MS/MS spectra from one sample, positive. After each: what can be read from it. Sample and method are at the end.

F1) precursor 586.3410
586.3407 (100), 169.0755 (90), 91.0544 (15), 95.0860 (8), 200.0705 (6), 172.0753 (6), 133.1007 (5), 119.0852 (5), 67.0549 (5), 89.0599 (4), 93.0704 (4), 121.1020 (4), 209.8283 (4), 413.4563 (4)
Small ions: 119.0852 C9H11+, 95.0860 C7H11+, 91.0544 C7H7+, 67.0549 C5H7+. It comes off at 3.9 min.

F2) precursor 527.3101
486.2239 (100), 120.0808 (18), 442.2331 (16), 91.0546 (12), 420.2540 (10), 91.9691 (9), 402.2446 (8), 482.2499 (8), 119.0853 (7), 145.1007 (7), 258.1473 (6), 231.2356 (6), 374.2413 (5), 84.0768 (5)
Small ions: 120.0808 C8H10N+, 119.0853 C9H11+, 91.0546 C7H7+. It comes off at 3.8 min.

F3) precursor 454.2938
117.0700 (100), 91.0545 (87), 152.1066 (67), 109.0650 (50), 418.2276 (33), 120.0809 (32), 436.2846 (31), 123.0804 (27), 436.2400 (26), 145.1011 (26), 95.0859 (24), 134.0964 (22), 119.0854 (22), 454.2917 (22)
Tentative formulas, best first: C28H40NO4+ (86% of fragment height); C21H45NO7P+ (86% of fragment height). Top candidate: [M+H]+ of C28H39NO4. If C28H40NO4+: fragments: 436.2846 C28H38NO3+, 152.1066 C9H14NO+, 145.1011 C11H13+, 134.0964 C9H12N+, 123.0804 C8H11O+, 120.0809 C8H10N+, 119.0854 C9H11+, 117.0700 C9H9+, 109.0650 C7H9O+, 95.0859 C7H11+, 91.0545 C7H7+. Neutral losses: H2O to 436.2846. It comes off at 3.3 min.

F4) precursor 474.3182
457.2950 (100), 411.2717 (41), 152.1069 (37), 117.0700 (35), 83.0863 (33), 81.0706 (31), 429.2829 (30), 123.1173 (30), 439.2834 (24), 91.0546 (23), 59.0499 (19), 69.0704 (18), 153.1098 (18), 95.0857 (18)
Tentative formulas, best first: C23H44N3O7+ (92% of fragment height). If C23H44N3O7+: main product ions: 457.2950 C23H41N2O7+, 439.2834 C23H39N2O6+, 152.1069 C9H14NO+, 123.1173 C9H15+, 117.0700 C9H9+, 95.0857 C7H11+, 91.0546 C7H7+, 83.0863 C6H11+, 81.0706 C6H9+, 69.0704 C5H9+, 59.0499 C3H7O+. Neutral losses: NH3 to 457.2950, H2O + NH3 to 439.2834. It comes off at 3.7 min.

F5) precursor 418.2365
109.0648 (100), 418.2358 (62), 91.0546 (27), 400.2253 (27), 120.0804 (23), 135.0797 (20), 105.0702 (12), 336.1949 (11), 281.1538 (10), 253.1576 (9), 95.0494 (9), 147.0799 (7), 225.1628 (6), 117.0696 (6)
Tentative formulas, best first: C20H37NO6P+ (90% of fragment height). Top candidate: [M+H]+ of C20H36NO6P. If C20H37NO6P+: peaks explained: 400.2253 C20H35NO5P+, 336.1949 C15H31NO5P+, 253.1576 C11H26O4P+, 225.1628 C10H26O3P+, 147.0799 C10H11O+, 120.0804 C8H10N+, 117.0696 C9H9+, 109.0648 C7H9O+, 105.0702 C8H9+, 95.0494 C6H7O+, 91.0546 C7H7+. Neutral losses: H2O to 400.2253. It comes off at 3.3 min.

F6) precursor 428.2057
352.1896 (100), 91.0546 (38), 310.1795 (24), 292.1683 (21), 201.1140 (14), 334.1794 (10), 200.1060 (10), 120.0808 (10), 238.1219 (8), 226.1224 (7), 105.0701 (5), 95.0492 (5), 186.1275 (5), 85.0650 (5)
C24H30NO6+; most likely C24H29NO6 as [M+H]+. No structure assigned. It comes off at 3.2 min.
Assigned peaks: 334.1794 C22H24NO2+ (loss of C2H6O4); 310.1795 C20H24NO2+; 292.1683 C17H24O4+•; 238.1219 C16H16NO+; 226.1224 C15H16NO+; 201.1140 C10H17O4+; 186.1275 C13H16N+; 120.0808 C8H10N+; 105.0701 C8H9+; 95.0492 C6H7O+; 91.0546 C7H7+; 85.0650 C5H9O+

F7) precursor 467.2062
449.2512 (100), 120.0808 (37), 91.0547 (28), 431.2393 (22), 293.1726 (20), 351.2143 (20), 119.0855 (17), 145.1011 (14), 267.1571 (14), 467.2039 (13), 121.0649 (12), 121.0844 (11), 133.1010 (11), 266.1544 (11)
Small ions: 145.1011 C11H13+, 133.1010 C10H13+, 120.0808 C8H10N+, 119.0855 C9H11+, 91.0547 C7H7+. It comes off at 3.7 min.

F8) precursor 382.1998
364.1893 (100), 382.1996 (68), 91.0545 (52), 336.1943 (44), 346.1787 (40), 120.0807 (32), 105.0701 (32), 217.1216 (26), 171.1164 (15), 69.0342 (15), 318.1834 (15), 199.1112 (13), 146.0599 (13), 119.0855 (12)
Tentative formulas, best first: C16H33NO7P+ (96% of fragment height). Top candidate: [M+H]+ of C16H32NO7P. If C16H33NO7P+: fragment formulas: 364.1893 C16H31NO6P+, 346.1787 C16H29NO5P+, 336.1943 C15H31NO5P+, 318.1834 C15H29NO4P+, 217.1216 C14H17O2+, 171.1164 C13H15+, 146.0599 C9H8NO+, 120.0807 C8H10N+, 119.0855 C9H11+, 105.0701 C8H9+, 91.0545 C7H7+, 69.0342 C4H5O+. Neutral losses: H2O to 364.1893, 2 H2O to 346.1787, CH2O2 to 336.1943, CH2O2 + H2O to 318.1834. It comes off at 3.2 min.

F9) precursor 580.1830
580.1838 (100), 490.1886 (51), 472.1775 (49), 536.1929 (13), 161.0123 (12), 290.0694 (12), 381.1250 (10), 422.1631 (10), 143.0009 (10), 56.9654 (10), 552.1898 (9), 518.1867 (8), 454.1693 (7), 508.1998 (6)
Neutral losses: CO to 552.1898, CO2 to 536.1929. It comes off at 3.4 min.

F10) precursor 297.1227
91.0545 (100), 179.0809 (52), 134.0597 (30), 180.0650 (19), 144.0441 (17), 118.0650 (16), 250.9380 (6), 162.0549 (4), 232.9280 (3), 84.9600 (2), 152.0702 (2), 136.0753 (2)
Tentative formulas, best first: C17H17N2O3+ (81% of fragment height). Top candidate: [M+H]+ of C17H16N2O3. If C17H17N2O3+: fragments: 180.0650 C9H10NO3+, 179.0809 C9H11N2O2+, 144.0441 C9H6NO+, 134.0597 C8H8NO+, 118.0650 C8H8N+, 91.0545 C7H7+. It comes off at 3.5 min.

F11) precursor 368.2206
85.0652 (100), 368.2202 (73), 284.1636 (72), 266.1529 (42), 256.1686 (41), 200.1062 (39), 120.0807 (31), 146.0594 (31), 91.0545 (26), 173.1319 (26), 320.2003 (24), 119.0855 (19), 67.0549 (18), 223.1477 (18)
Small ions: 120.0807 C8H10N+, 119.0855 C9H11+, 91.0545 C7H7+, 67.0549 C5H7+. It comes off at 3.5 min.

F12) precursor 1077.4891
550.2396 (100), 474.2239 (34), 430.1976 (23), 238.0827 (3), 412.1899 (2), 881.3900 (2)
Ion formula probably C58H74N2NaO16+. This ion alone may not settle the call. Much of the strong signal is not assigned to this ion. It comes off at 3.4 min.

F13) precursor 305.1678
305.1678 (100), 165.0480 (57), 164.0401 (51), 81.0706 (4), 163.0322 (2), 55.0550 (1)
Tentative formulas, best first: C17H25N2OS+ (93% of fragment height). Small ions: 81.0706 C6H9+. It comes off at 3.8 min.

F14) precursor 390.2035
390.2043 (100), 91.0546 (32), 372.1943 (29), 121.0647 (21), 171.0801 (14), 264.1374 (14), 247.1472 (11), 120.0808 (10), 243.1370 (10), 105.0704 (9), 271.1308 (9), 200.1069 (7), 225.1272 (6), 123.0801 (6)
Tentative formulas, best first: C18H33NO6P+ (96% of fragment height). Top candidate: [M+H]+ of C18H32NO6P. If C18H33NO6P+: assigned ions: 372.1943 C18H31NO5P+, 271.1308 C10H24O6P+, 264.1374 C11H23NO4P+, 247.1472 C12H24O3P+, 243.1370 C9H24O5P+, 200.1069 C13H14NO+, 171.0801 C12H11O+, 123.0801 C8H11O+, 121.0647 C8H9O+, 120.0808 C8H10N+, 105.0704 C8H9+, 91.0546 C7H7+. Neutral losses: H2O to 372.1943. It comes off at 3.4 min.

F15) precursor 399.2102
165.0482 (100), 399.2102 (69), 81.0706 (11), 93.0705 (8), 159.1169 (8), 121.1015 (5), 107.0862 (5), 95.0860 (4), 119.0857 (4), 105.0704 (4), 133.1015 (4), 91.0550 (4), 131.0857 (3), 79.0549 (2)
Ion formula probably C23H31N2O2S+. It comes off at 3.5 min.
Assigned peaks: 399.2102 precursor; 165.0482 C8H9N2S+; 159.1169 C12H15+; 121.1015 C9H13+; 119.0857 C9H11+; 107.0862 C8H11+; 105.0704 C8H9+; 95.0860 C7H11+; 93.0705 C7H9+; 81.0706 C6H9+

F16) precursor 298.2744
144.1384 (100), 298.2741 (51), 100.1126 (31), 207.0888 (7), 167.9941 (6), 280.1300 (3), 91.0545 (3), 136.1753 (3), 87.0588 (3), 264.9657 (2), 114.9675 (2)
Tentatively Spiroxamine, CCCN(CC)CC1COC2(CCC(C(C)(C)C)CC2)O1 (C18H35NO2, [M+H]+). Class: Organooxygen compounds. It comes off at 3.2 min.
Chance of each structure for C18H35NO2 [M+H]+: 0.59 Spiroxamine, CCCN(CC)CC1COC2(CCC(C(C)(C)C)CC2)O1; 0.41 none of these
Assigned peaks: 298.2741 precursor; 144.1384 C8H18NO+; 100.1126 C6H14N+

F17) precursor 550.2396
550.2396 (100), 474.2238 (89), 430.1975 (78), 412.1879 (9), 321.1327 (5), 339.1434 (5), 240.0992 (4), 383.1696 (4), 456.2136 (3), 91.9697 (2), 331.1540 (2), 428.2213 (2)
C29H37NNaO8+; most likely C29H37NO8 as [M+Na]+. No structure assigned. It comes off at 3.3 min.

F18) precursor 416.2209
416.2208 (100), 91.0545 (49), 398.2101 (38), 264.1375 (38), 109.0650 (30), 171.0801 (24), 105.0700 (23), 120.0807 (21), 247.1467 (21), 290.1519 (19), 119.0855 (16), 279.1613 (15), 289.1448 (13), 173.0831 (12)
Ion formula probably C27H30NO3+. This ion alone may not settle the call. It comes off at 3.3 min.
Assigned peaks: 416.2208 precursor; 279.1613 C19H21NO+•; 264.1375 C18H18NO+; 173.0831 C11H11NO+•; 171.0801 C12H11O+; 120.0807 C8H10N+; 119.0855 C9H11+; 109.0650 C7H9O+; 105.0700 C8H9+; 91.0545 C7H7+

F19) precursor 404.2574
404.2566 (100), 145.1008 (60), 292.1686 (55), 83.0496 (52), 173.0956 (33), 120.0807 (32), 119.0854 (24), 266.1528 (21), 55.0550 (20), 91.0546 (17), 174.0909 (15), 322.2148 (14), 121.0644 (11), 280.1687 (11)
Tentative formulas, best first: C19H38N3O4S+ (100% of fragment height). Small ions: 120.0807 C8H10N+, 119.0854 C9H11+, 91.0546 C7H7+, 55.0550 C4H7+. It comes off at 3.3 min.

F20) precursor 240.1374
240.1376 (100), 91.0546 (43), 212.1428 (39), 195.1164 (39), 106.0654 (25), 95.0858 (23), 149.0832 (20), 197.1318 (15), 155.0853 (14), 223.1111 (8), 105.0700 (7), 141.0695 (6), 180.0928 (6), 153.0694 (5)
Ion formula probably C16H18NO+. It comes off at 3.2 min.
Assigned peaks: 240.1376 precursor; 223.1111 C16H15O+ (loss of NH3); 212.1428 C15H18N+ (loss of CO); 197.1318 C15H17+ (loss of HNCO); 195.1164 C15H15+ (loss of CH3NO); 180.0928 C14H12+•; 155.0853 C12H11+ (loss of C4H7NO); 153.0694 C12H9+ (loss of C4H9NO); 149.0832 C9H11NO+•; 141.0695 C11H9+ (loss of C5H9NO); 106.0654 C7H8N+; 105.0700 C8H9+; 95.0858 C7H11+; 91.0546 C7H7+

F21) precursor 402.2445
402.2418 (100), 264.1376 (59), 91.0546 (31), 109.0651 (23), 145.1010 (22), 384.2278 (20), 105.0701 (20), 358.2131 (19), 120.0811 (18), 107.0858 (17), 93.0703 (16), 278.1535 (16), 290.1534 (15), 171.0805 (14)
Ion formula probably C27H32NO2+. Possibly formed in the source. It comes off at 3.8 min.
Assigned peaks: 402.2418 precursor; 290.1534 C20H20NO+; 278.1535 C19H20NO+; 264.1376 C18H18NO+; 171.0805 C12H11O+; 145.1010 C11H13+; 120.0811 C8H10N+; 109.0651 C7H9O+; 107.0858 C8H11+; 105.0701 C8H9+; 93.0703 C7H9+; 91.0546 C7H7+

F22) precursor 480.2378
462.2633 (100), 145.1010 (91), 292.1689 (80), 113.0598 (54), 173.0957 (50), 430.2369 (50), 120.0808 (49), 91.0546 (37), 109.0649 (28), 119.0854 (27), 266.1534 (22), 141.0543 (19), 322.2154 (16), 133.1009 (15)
Ion formula probably C28H34NO6+. It comes off at 3.8 min.
Assigned peaks: 292.1689 C20H22NO+; 266.1534 C18H20NO+; 173.0957 C12H13O+; 145.1010 C11H13+; 141.0543 C7H9O3+; 133.1009 C10H13+; 120.0808 C8H10N+; 119.0854 C9H11+; 113.0598 C6H9O2+; 109.0649 C7H9O+; 91.0546 C7H7+

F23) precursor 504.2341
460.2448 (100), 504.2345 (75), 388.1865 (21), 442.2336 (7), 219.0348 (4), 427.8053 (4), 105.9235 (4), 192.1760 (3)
C28H35NNaO6+; most likely C28H35NO6 as [M+Na]+. No structure assigned. This scan alone may not settle the call. It comes off at 3.8 min.
Assigned peaks: 504.2345 precursor; 460.2448 C27H35NNaO4+ (loss of CO2); 388.1865 C20H29NaO6+•

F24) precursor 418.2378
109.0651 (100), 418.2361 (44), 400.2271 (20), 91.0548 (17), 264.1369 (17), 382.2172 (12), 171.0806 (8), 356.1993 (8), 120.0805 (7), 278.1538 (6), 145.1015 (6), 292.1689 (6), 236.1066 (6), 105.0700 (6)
C27H32NO3+; most likely C27H31NO3 as [M+H]+. No structure assigned. It comes off at 3.8 min.
Chance of each structure for C27H31NO3 [M+H]+: 0.05 CC12CCC(=O)C=C1CCC1C2CCC2(C)C(OC(=O)c3ccccc3C#N)CCC12; 0.04 CC12CCC(=O)C=C1CCC1C2CCC2(C)C(OC(=O)c3cccc(C#N)c3)CCC12; 0.04 CC12CCC(=O)C=C1CCC1C2CCC2(C)C(OC(=O)c3ccc(C#N)cc3)CCC12; 0.87 none of these
Assigned peaks: 418.2361 precursor; 400.2271 C27H30NO2+ (loss of H2O); 382.2172 C27H28NO+ (loss of 2 H2O); 292.1689 C20H22NO+; 278.1538 C19H20NO+; 236.1066 C16H14NO+; 171.0806 C12H11O+; 145.1015 C11H13+; 120.0805 C8H10N+; 109.0651 C7H9O+; 105.0700 C8H9+; 91.0548 C7H7+

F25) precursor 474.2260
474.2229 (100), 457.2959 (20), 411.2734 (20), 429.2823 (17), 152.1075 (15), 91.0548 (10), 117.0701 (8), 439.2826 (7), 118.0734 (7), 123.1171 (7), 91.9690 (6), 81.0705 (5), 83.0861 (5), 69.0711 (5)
Small ions: 123.1171 C9H15+, 117.0701 C9H9+, 91.0548 C7H7+, 83.0861 C6H11+, 81.0705 C6H9+, 69.0711 C5H9+. It comes off at 3.7 min.

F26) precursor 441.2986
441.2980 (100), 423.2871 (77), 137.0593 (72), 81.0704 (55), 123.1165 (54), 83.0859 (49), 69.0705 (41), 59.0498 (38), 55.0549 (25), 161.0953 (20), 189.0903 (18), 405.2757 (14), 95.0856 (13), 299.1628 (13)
Tentative formulas, best first: C23H41N2O6+ (88% of fragment height). Small ions: 123.1165 C9H15+, 95.0856 C7H11+, 83.0859 C6H11+, 81.0704 C6H9+, 69.0705 C5H9+, 59.0498 C3H7O+, 55.0549 C4H7+. It comes off at 3.9 min.

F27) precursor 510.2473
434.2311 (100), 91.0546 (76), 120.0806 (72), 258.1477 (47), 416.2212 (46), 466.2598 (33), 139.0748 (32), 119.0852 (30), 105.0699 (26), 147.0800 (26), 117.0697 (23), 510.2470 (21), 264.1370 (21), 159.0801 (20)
The ion is C29H36NO7+. It comes off at 3.5 min.
Assigned peaks: 510.2470 precursor; 466.2598 C28H36NO5+ (loss of CO2); 264.1370 C15H20O4+•; 159.0801 C11H11O+; 147.0800 C10H11O+; 139.0748 C8H11O2+; 120.0806 C8H10N+; 119.0852 C9H11+; 117.0697 C9H9+; 105.0699 C8H9+; 91.0546 C7H7+

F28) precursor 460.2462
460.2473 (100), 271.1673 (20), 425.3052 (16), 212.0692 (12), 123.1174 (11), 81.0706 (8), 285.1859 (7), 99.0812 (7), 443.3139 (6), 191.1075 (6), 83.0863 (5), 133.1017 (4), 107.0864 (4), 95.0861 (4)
Ion formula probably C27H35NNaO4+. This ion alone may not settle the call. It comes off at 3.7 min.
Assigned peaks: 460.2473 precursor; 285.1859 C19H25O2+; 271.1673 C16H24NaO2+; 212.0692 C11H11NNaO2+; 191.1075 C12H15O2+; 133.1017 C10H13+; 123.1174 C9H15+; 107.0864 C8H11+; 99.0812 C6H11O+; 95.0861 C7H11+; 83.0863 C6H11+; 81.0706 C6H9+

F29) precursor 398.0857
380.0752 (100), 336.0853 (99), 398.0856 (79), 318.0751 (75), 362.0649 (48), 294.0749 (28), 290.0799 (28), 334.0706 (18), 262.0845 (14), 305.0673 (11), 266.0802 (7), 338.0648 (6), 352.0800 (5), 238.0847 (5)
C20H16NO8+; most likely C20H15NO8 as [M+H]+. No structure assigned. It comes off at 3.2 min.
Assigned peaks: 398.0856 precursor; 380.0752 C20H14NO7+ (loss of H2O); 362.0649 C20H12NO6+ (loss of 2 H2O); 338.0648 C18H12NO6+ (loss of C2H4O2); 334.0706 C19H12NO5+ (loss of CH2O2 + H2O); 305.0673 C15H13O7+ (loss of C5H3NO)

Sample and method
Source: Solanum tuberosum
Instrument: Orbitrap
Extract: methanol with 1% acetic acid
Material: tuber skin (periderm)
Keywords: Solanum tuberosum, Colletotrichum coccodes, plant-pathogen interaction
